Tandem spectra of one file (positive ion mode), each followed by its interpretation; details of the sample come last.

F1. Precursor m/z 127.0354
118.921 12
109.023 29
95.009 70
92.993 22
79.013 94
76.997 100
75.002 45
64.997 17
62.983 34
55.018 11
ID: Likely magnesium adduct ion: MgC3H7N2O2+. Confidence 0.71. Observed at 473 s.

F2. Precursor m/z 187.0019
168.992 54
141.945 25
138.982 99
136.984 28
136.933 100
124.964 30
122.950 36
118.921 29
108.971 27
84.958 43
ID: Reads as inorganic or metal-containing ion. Confidence 0.65. Observed at 462 s.

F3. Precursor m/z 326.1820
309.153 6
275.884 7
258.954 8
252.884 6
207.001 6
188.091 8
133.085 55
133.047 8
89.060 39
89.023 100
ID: No confident match or formula. Observed at 468 s.

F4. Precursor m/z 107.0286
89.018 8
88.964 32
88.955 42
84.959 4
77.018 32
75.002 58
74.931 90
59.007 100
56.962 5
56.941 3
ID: Losses from the precursor: CH2O to 77.018, CH4O to 75.002. Observed at 498 s.

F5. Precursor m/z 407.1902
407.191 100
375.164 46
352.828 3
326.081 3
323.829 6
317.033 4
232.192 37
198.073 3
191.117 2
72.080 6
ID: Losses from the precursor: CH4O to 375.164. Observed at 486 s.

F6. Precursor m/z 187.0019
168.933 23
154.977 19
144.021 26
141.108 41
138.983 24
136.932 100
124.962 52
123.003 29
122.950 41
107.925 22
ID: Reads as inorganic or metal-containing ion. Confidence 0.65. Observed at 498 s.

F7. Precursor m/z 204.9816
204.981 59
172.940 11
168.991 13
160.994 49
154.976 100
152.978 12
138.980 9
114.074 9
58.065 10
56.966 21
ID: Reads as inorganic or metal-containing ion. Confidence 0.80. Observed at 478 s.

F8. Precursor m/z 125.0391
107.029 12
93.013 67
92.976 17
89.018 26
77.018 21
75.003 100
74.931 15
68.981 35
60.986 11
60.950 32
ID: Likely aluminium adduct ion: AlC2H10O4+. Confidence 0.68. Observed at 481 s.

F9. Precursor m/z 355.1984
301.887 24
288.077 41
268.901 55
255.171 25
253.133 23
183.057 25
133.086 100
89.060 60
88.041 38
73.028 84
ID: Best ion formula, uncertain: C15H31O9+. Some main peaks are unassigned, so the spectrum may be mixed. Observed at 472 s.

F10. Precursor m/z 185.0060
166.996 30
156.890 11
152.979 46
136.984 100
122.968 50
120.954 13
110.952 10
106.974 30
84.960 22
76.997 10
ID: Reads as inorganic or metal-containing ion. Confidence 0.80. Observed at 471 s.

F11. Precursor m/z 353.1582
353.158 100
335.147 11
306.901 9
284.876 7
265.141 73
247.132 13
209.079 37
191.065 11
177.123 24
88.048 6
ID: Losses from the precursor: H2O to 335.147. Observed at 465 s.

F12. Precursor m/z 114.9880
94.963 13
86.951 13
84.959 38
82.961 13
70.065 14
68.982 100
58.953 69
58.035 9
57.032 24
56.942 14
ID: Reads as inorganic or metal-containing ion. Confidence 0.80. Observed at 502 s.

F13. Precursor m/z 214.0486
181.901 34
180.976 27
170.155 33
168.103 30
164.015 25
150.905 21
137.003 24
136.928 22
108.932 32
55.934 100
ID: No confident match or formula. Observed at 463 s.

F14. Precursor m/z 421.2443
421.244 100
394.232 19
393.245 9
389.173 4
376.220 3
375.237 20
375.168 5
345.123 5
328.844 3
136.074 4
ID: Losses from the precursor: HCN to 394.232, CH2O2 to 375.237. Observed at 480 s.

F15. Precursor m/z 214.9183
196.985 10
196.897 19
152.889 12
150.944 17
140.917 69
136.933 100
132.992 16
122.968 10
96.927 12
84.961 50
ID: Reads as inorganic or metal-containing ion. Confidence 0.80. Observed at 487 s.

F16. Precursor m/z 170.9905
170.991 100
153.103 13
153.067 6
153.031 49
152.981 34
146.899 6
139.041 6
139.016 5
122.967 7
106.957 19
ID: Likely calcium adduct ion: CaC4H7N2OS+. Confidence 0.69. Observed at 487 s.

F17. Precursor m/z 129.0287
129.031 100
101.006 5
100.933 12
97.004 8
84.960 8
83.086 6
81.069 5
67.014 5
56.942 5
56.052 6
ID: Reads as inorganic or metal-containing ion. A better scan would help confirm this. Confidence 0.78. Observed at 459 s.

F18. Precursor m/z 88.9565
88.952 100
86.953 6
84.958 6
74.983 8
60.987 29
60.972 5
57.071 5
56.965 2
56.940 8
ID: Reads as inorganic or metal-containing ion. Confidence 0.80. Observed at 487 s.

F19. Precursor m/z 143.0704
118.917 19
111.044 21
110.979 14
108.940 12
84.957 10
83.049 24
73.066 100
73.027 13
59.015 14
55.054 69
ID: Ion C7H11O3+, likely [M+H]+ of C7H10O3; structure open. Confidence 0.74. Observed at 474 s.
Peak formulas, by exact mass: 111.044 C6H7O2+ (loss of CH4O) | 83.049 C5H7O+ (loss of C2H4O2) | 73.066 C4H9O+ (loss of C3H2O2) | 55.054 C4H7+ (loss of C3H4O3)

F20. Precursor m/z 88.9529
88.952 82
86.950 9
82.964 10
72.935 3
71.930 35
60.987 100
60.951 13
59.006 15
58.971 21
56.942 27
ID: Reads as inorganic or metal-containing ion. Confidence 0.80. Observed at 499 s.

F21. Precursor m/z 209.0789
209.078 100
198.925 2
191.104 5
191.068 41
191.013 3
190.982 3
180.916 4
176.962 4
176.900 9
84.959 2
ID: Best ion formula, uncertain: C9H14NaO4+. Confidence 0.61. Observed at 485 s.
Peak formulas, by exact mass: 209.078 C9H14NaO4+ precursor | 191.068 C9H12NaO3+ (loss of H2O)

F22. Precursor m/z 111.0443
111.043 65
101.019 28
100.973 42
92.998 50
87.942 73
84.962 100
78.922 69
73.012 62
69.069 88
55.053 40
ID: Best ion formula, uncertain: C6H7O2+. Possibly formed in the source. Some main peaks are unassigned, so the spectrum may be mixed. Observed at 476 s.

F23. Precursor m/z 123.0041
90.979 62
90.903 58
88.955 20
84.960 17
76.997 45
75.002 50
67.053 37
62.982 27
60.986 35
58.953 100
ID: Losses from the precursor: CH2O2 to 76.997, C2H4O2 to 62.982. Observed at 457 s.

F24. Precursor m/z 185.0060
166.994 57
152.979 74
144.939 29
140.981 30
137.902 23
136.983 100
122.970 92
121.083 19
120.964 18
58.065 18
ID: Reads as inorganic or metal-containing ion. A better scan would help confirm this. Confidence 0.78. Observed at 503 s.

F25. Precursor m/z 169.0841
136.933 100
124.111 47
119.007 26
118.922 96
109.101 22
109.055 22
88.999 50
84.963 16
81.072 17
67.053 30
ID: Unassigned. Observed at 489 s.

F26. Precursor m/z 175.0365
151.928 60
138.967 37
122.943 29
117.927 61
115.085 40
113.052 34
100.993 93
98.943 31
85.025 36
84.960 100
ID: Reads as inorganic or metal-containing ion. Confidence 0.65. Observed at 462 s.

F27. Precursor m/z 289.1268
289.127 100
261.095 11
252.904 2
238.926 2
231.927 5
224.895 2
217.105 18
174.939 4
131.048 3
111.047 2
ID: Losses from the precursor: C2H4 to 261.095. Candidate ion formulas, none certain: C17H21O2S+, score 0.19. Observed at 503 s.

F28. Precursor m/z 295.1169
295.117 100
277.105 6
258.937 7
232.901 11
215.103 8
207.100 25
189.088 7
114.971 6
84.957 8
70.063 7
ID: Losses from the precursor: H2O to 277.105. Observed at 459 s.

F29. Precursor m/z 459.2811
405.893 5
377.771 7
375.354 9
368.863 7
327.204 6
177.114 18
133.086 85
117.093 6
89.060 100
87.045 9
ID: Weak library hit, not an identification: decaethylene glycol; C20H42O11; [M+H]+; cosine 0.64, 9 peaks. Observed at 504 s.

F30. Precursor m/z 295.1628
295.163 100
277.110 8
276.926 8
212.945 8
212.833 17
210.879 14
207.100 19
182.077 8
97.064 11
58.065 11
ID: Unknown. Observed at 464 s.

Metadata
Organism: Mus musculus
Acquired on: 6545 Q-TOF LC/MS
Study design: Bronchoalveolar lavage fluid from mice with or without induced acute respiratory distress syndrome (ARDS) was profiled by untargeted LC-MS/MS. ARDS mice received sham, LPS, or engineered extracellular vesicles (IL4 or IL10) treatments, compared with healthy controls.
Preparation in this study: BALF extracted with chloroform-methanol-water (1:3:1); Agilent 6545 Q-TOF, Poroshell 120 SB-C18 reversed-phase column, positive ESI mode, MS1 threshold 1E4, MS2 1E3.
Treatment: ARDS, sham treatment
Extract: chloroform-methanol-water (1:3:1)
Latitude and longitude as deposited: 40.00 N, 83.02 W
Health: ARDS
Material: bronchoalveolar lavage fluid
Study: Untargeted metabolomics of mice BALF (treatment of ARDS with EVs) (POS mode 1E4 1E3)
